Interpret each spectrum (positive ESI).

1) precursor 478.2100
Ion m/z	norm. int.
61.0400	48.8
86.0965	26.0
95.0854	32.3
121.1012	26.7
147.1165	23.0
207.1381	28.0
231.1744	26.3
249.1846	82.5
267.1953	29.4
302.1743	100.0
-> Low-mass fragments fit 147.1165 C11H15+, 121.1012 C9H13+, 95.0854 C7H11+, 86.0965 C5H12N+. Commonly read as 86.0965 (leucine or isoleucine immonium), though other structures fit. Tentative formulas, best first: C23H33N3O6P+ (100% of fragment height). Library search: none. Retention time: 237 s.

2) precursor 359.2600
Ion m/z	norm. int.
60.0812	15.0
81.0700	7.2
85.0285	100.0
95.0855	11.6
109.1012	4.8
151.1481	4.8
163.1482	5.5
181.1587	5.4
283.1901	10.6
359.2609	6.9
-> Low-mass fragments fit 163.1482 C12H19+, 95.0855 C7H11+, 85.0285 C4H5O2+, 81.0700 C6H9+, 60.0812 C3H10N+. Commonly read as 85.0285 (the acylcarnitine marker), though other structures fit. No formula scored well. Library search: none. Retention time: 244 s.

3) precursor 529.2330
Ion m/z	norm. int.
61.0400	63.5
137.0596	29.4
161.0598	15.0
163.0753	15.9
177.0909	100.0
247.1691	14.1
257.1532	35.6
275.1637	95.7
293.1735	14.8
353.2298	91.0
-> No formula scored well. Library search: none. Retention time: 246 s.

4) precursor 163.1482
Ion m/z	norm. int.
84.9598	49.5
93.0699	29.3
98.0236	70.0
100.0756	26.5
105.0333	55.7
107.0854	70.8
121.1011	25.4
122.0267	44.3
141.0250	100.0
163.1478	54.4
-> Mass differences fit C3H6 to 121.1011, C4H8 to 107.0854. Low-mass fragments fit 121.1011 C9H13+, 107.0854 C8H11+, 93.0699 C7H9+. No formula scored well. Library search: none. Retention time: 250 s.

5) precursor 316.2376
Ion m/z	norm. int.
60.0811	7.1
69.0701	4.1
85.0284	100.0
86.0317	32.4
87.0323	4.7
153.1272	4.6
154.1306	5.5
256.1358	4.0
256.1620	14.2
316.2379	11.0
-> Low-mass fragments fit 85.0284 C4H5O2+, 60.0811 C3H10N+. Commonly read as 85.0284 (the acylcarnitine marker), though other structures fit. No formula scored well. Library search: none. Retention time: 253 s.

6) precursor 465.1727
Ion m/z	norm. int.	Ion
61.0400	12.4
81.0697	7.3	C6H9+
95.0854	11.5	C7H11+
109.1013	11.8	C8H13+
123.1169	8.0	C9H15+
211.1682	8.3	C13H23O2+
235.1687	8.7	C15H23O2+
289.1405	100.0	C15H22NaO4+
289.1762	7.2	C16H26NaO3+
290.1446	7.2
-> Likely formula C21H30O10 ([M+Na]+, ion C21H30NaO10+). (p = 0.88). Retention time: 257 s.

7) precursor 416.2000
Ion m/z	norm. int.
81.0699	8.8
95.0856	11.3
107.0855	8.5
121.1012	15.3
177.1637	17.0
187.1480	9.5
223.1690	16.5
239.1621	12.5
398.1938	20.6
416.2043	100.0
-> Low-mass fragments fit 121.1012 C9H13+, 107.0855 C8H11+, 95.0856 C7H11+, 81.0699 C6H9+. No formula scored well. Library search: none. Retention time: 261 s.

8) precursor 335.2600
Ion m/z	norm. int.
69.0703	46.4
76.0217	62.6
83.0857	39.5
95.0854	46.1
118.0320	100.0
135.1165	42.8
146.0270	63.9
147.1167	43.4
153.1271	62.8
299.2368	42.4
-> Low-mass fragments fit 135.1165 C10H15+, 95.0854 C7H11+, 83.0857 C6H11+, 69.0703 C5H9+. No formula scored well. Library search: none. Retention time: 283 s.

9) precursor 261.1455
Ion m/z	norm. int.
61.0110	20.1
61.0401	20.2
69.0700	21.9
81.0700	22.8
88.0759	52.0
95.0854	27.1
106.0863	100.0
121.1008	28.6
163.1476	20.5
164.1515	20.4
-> Low-mass fragments fit 163.1476 C12H19+, 121.1008 C9H13+, 106.0863 C4H12NO2+, 95.0854 C7H11+, 88.0759 C4H10NO+, 81.0700 C6H9+, 69.0700 C5H9+. No formula scored well. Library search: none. Retention time: 284 s.

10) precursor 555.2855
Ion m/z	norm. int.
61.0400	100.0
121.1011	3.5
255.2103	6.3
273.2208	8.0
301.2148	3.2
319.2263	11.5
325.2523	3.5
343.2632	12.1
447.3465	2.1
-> Tentative formulas, best first: C34H39N2O5+ (97% of fragment height). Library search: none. Retention time: 285 s.

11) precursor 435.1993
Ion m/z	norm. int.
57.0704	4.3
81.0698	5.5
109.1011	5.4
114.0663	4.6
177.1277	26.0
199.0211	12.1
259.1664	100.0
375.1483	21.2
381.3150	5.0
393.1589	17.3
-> Mass differences fit C6H8O6 to 259.1664. Low-mass fragments fit 109.1011 C8H13+, 81.0698 C6H9+. No formula scored well. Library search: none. Retention time: 295 s.

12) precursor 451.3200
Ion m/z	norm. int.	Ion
61.0401	11.5
95.0856	7.1	C7H11+
114.0661	8.4
245.1534	7.1	C16H21O2+
257.1889	6.7	C18H25O+
319.2412	6.6	C24H31+
337.2518	7.8	C24H33O+
355.2632	100.0	C24H35O2+ loss of C6H8O
356.2676	8.0
373.2732	24.4	C24H37O3+ loss of C6H6
-> Tentative composition C30H43O3+. The call may need more than this one scan. (p = 0.73). Retention time: 296 s.

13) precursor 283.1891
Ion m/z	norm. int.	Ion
61.0400	23.4
69.0702	13.8	C5H9+
85.0284	100.0	C4H5O2+
89.0597	12.6
95.0856	14.1	C7H11+
105.0697	10.1	C8H9+
121.1011	10.6	C9H13+
145.1014	10.8	C11H13+
201.1641	13.0	C15H21+ loss of CH6O4
247.1685	13.9	C16H23O2+ loss of 2 H2O
-> Tentative composition C16H27O4+. This ion alone may not settle the call. (p = 0.83). Retention time: 299 s.

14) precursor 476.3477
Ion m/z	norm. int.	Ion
76.0395	100.0	C2H6NO2+
85.0648	15.9	C5H9O+
86.0965	16.4	C5H12N+
109.1012	15.8	C8H13+
132.1020	17.3	C6H14NO2+
135.1166	17.4	C10H15+
284.2219	26.9	C16H30NO3+
323.2727	47.2	C24H35+
341.2834	27.4	C24H37O+
416.3162	89.9	C26H42NO3+ loss of CH4N2O
-> Likely formula C27H45N3O4 ([M+H]+, ion C27H46N3O4+). Likely class: Steroids and steroid derivatives. This scan alone may not settle the call. (p = 0.89). Retention time: 303 s.
Ranked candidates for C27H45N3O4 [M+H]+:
  CC(CCC(=O)NCC(=O)O)C1CCC2C3CCC4CC(NC(N)=O)CCC4(C)C3CCC12C (in silico) 12%
  none of these 88%

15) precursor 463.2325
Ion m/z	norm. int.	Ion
81.0701	4.5	C6H9+
107.0856	7.5	C8H11+
113.0596	15.7	C6H9O2+
125.0597	11.9	C7H9O2+
141.0181	9.4	C6H5O4+
175.1477	8.1	C13H19+
217.1952	7.2	C16H25+
235.2047	7.9	C16H27O+
287.2000	100.0	C19H27O2+
288.2040	10.5
-> Tentative composition C25H35O8+. (p = 0.81). Retention time: 303 s.

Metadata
Organism: Homo sapiens
Instrument: Q Exactive
Preparation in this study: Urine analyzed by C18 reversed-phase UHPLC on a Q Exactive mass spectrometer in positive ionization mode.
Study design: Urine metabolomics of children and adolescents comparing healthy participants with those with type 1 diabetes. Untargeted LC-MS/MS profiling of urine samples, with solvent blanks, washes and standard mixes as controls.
Clinical group: healthy
Material: urine
Method: C18 RP-UHPLC positive mode, Q Exactive
Data set: SEED Grants - - Urine
